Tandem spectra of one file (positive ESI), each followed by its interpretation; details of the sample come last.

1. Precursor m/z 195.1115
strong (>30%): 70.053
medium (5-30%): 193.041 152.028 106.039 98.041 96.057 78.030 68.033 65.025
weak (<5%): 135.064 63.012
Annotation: C10H15N2O2+; most likely C10H14N2O2 as [M+H]+. No structure assigned. This scan alone may not settle the call. Observed at 55 s.

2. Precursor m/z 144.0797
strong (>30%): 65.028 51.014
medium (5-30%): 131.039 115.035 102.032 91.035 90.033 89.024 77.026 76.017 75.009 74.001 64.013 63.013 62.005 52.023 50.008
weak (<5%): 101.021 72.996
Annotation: The ion is C10H10N+. This scan alone may not settle the call. Much of the strong signal is not assigned to this ion. Observed at 55 s.

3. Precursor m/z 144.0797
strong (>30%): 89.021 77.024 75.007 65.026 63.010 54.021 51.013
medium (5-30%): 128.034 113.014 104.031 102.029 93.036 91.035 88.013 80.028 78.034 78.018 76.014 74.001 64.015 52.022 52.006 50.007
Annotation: The ion is C10H10N+. This scan alone may not settle the call. Much of the strong signal is not assigned to this ion. Observed at 56 s.

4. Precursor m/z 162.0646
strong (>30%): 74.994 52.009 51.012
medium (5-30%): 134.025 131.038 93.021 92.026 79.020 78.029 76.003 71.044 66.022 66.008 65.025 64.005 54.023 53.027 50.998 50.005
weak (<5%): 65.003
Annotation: The ion is C8H8N3O+. This scan alone may not settle the call. Much of the strong signal is not assigned to this ion. Observed at 55 s.

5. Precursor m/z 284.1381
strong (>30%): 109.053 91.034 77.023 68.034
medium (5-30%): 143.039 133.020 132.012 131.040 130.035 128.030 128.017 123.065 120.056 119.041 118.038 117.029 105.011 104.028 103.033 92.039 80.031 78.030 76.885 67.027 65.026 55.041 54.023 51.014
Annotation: The ion is C16H18N3O2+. This scan alone may not settle the call. Much of the strong signal is not assigned to this ion. Observed at 51 s.

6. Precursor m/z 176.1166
strong (>30%): 105.042 78.033 [C5H4N+ (loss of C5H10N2)] 64.017 [C4H2N+] 52.030 51.022 [C4H3+]
medium (5-30%): 133.067 133.055 132.054 [C7H6N3+ (loss of C3H8)] 118.040 [C6H4N3+ (loss of C4H10)] 115.053 [C9H7+ (loss of CH7N3)] 107.037 93.044 [C5H5N2+ (loss of C5H9N)] 92.048 [C6H6N+ (loss of C4H8N2)] 90.018 81.044 [C4H5N2+ (loss of C6H9N)] 80.049 79.043 69.043 [C3H5N2+] 68.980 66.035 [C4H4N+] 66.019 65.037 [C5H5+] 65.023 55.935 55.027 [C2H3N2+] 54.036 53.037 [C4H5+] 52.017 [C3H2N+]
Annotation: C10H14N3+; most likely C10H13N3 as [M+H]+. No structure assigned. This scan alone may not settle the call. Observed at 49 s.

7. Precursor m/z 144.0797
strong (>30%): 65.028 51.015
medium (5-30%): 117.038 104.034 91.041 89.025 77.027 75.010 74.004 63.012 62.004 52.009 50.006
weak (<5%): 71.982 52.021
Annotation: The ion is C10H10N+. This scan alone may not settle the call. Much of the strong signal is not assigned to this ion. Observed at 56 s.

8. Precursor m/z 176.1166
strong (>30%): 78.033 [C5H4N+ (loss of C5H10N2)] 77.040 65.023 64.016 52.031 51.023 [C4H3+]
medium (5-30%): 107.058 106.051 106.039 [C5H4N3+ (loss of C5H10)] 105.045 [C6H5N2+ (loss of C4H9N)] 101.036 99.022 94.067 93.045 [C5H5N2+ (loss of C5H9N)] 92.057 81.048 80.047 80.012 79.044 78.045 69.042 66.035 [C4H4N+] 65.037 63.010 54.033 [C3H4N+] 53.013 [C2HN2+] 52.020 50.016
Annotation: C10H14N3+; most likely C10H13N3 as [M+H]+. No structure assigned. This scan alone may not settle the call. Observed at 50 s.

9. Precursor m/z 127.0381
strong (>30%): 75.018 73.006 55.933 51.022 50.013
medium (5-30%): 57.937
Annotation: The ion is C6H7O3+. This scan alone may not settle the call. Much of the strong signal is not assigned to this ion. Observed at 57 s.

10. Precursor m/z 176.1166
strong (>30%): 105.043 [C6H5N2+ (loss of C4H9N)] 79.042 77.037 [C6H5+ (loss of C4H9N3)] 54.033 [C3H4N+] 52.030 51.022 [C4H3+]
medium (5-30%): 133.064 117.054 107.042 104.045 89.040 [C7H5+ (loss of C3H9N3)] 80.047 78.044 78.033 [C5H4N+ (loss of C5H10N2)] 75.027 72.936 67.027 [C3H3N2+] 66.031 65.038 [C5H5+] 65.026 65.015 [C3HN2+] 64.029 56.029 55.932 53.037 [C4H5+] 53.026
weak (<5%): 103.044 67.053 [C5H7+]
Annotation: C10H14N3+; most likely C10H13N3 as [M+H]+. No structure assigned. Observed at 50 s.

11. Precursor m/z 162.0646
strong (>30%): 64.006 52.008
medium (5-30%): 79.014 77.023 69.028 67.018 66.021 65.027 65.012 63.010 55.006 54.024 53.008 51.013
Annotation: The ion is C8H8N3O+. This scan alone may not settle the call. Much of the strong signal is not assigned to this ion. Observed at 53 s.

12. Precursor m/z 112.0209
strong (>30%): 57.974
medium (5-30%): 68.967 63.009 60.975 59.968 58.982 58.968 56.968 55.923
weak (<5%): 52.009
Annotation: Likely inorganic or metal-containing ion. This scan alone may not settle the call. Observed at 54 s.

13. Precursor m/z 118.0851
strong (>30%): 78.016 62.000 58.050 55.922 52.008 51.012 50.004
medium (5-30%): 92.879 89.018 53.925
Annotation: Tentative composition C5H12NO2+. Much of the strong signal is not assigned to this ion. Observed at 51 s.

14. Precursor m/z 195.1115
strong (>30%): 70.064 [C4H8N+] 68.048 [C4H6N+] 53.037 [C4H5+]
medium (5-30%): 102.048 81.048 80.046 78.030 75.021 74.014 69.055 67.038 65.043 63.022 [C5H3+] 56.938 56.047 55.935 54.043 54.033 [C3H4N+] 51.022 [C4H3+] 50.014
weak (<5%): 89.040 [C7H5+]
Annotation: Tentative composition C10H15N2O2+. Observed at 57 s.

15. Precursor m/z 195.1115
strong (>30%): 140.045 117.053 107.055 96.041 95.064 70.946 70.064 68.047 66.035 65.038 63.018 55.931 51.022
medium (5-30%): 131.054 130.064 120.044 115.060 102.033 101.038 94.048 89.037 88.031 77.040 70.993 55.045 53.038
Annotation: The ion is C10H15N2O2+. This scan alone may not settle the call. Much of the strong signal is not assigned to this ion. Observed at 57 s.

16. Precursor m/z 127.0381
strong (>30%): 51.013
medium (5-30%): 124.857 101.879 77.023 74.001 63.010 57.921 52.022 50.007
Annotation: Tentative composition C6H7O3+. Much of the strong signal is not assigned to this ion. Observed at 58 s.

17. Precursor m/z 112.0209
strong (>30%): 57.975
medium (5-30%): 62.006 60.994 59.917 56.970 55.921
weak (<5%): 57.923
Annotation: Likely inorganic or metal-containing ion. Observed at 56 s.

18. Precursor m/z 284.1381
strong (>30%): 133.022 109.052 91.037 77.021 68.034
medium (5-30%): 169.036 142.030 130.039 [C7H4N3+] 120.054 [C6H6N3+] 118.043 116.023 104.029 92.039 82.048 81.038 80.032 78.027 67.038 67.028 [C3H3N2+] 65.024
weak (<5%): 123.069 117.029 102.010 93.036
Annotation: C16H18N3O2+; most likely C16H17N3O2 as [M+H]+. No structure assigned. This scan alone may not settle the call. Observed at 52 s.

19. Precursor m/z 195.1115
strong (>30%): 70.053 68.038
medium (5-30%): 77.995 72.925 69.031 67.030 [C3H3N2+] 56.004
weak (<5%): 60.976
Annotation: C10H15N2O2+; most likely C10H14N2O2 as [M+H]+. No structure assigned. This scan alone may not settle the call. Observed at 56 s.

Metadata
Organism or sample type: Antarctic bacteria
Instrument: Agilent QTOF
Sample metadata: medium: M2
Title: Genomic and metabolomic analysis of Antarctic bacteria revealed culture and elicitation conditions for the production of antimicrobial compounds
